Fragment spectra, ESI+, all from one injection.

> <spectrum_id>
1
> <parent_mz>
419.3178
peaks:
419.315|999 precursor,
149.023|476 C8H5O3+,
275.162|156 C17H23O3+,
127.148|125 C9H19+,
293.173|94 C17H25O4+,
301.135|80,
85.102|74 C6H13+,
71.086|54 C5H11+,
167.030|48,
257.001|37,
378.132|30,
71.092|21,
384.274|20,
316.897|18,
293.190|17,
57.070|15,
402.224|15,
378.114|15
//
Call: [M+H]+ of C26H42O4; probably Diisononyl phthalate, CC(C)CCCCCCOC(=O)c1ccccc1C(=O)OCCCCCCC(C)C or a near isomer. Class: Benzene and substituted derivatives. Retention time: 6.8 min.
Candidates for C26H42O4 [M+H]+, with the chance of each: Diisononyl phthalate, CC(C)CCCCCCOC(=O)c1ccccc1C(=O)OCCCCCCC(C)C: 0.74; Bis(3,5,5-trimethylhexyl) phthalate, CC(CCOC(=O)c1ccccc1C(=O)OCCC(C)CC(C)(C)C)CC(C)(C)C: 0.08; none of these: 0.18

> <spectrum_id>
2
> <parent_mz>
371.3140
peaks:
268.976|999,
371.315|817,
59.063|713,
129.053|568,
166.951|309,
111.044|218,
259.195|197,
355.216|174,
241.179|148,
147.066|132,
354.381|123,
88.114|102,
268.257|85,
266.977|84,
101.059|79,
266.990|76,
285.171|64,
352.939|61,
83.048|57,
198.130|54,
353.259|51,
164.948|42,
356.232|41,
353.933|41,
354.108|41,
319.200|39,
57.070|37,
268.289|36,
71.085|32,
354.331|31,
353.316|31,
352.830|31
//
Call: Ion formula probably C22H43O4+. The call may need more than this one scan. Retention time: 6.8 min.

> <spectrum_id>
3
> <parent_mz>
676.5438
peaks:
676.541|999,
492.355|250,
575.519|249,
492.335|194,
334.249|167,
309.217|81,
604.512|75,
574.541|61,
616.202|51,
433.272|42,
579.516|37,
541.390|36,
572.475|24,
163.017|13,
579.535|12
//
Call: Ranked ion formulas (unconfirmed): C41H75NO4P+, score 0.10. Retention time: 7.2 min.

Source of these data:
Material: lipid standards
Run type: standard
Method: reversed-phase LC-MS QTOF positive mode
Project: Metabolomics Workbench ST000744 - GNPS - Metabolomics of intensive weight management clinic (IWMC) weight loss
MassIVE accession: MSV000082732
